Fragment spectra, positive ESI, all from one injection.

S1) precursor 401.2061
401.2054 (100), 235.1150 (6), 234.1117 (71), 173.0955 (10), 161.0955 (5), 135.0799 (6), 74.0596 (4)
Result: Peaks explained: 234.1117 C13H16NO3+, 173.0955 C12H13O+, 161.0955 C11H13O+, 135.0799 C9H11O+, 74.0596 C3H8NO+. C22H29N2O5+; most likely C22H28N2O5 as [M+H]+. No structure assigned. Confidence 0.87. Eluted at 312 s.
Possible structures for C22H28N2O5 [M+H]+ (probability): 0.20 CC(Cc1ccc(OCC2CNC(=O)O2)cc1)NCC(O)COc1ccccc1 (in silico) | 0.80 not listed

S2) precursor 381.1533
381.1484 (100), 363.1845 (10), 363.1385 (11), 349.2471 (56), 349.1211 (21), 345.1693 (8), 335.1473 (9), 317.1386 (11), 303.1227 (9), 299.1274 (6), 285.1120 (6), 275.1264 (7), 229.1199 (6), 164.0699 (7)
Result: Precursor loses CH2O2 to 335.1473. Ion formula probably C17H26NaO8+. A better scan would help confirm this. Eluted at 314 s.

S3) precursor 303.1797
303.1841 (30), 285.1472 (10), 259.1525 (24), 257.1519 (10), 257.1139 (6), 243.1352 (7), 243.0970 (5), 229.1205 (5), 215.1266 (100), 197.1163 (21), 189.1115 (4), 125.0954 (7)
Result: Fragments: 259.1525 C13H23O5+, 215.1266 C11H19O4+, 197.1163 C11H17O3+, 189.1115 C9H17O4+, 125.0954 C8H13O+. C15H27O6+; most likely C15H26O6 as [M+H]+. No structure assigned. Confidence 0.85. Eluted at 318 s.
Possible structures for C15H26O6 [M+H]+ (probability): 0.17 O=C1CCCCCCCC(=O)OCCOCCOCCO1 (in silico) | 0.83 not listed

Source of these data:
Source given for the study: environmental samples
Mass spectrometer: LTQ Orbitrap Elite
Preparation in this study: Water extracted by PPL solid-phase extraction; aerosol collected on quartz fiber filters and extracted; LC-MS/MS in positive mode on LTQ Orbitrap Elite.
Run details: setting: pier ocean water; site: Imperial Beach; method: LC-MS/MS positive mode, LTQ Orbitrap Elite; material: seawater or river water; latitude and longitude as deposited: 32.58 N, 117.14 W; extract: PPL solid-phase extraction
Data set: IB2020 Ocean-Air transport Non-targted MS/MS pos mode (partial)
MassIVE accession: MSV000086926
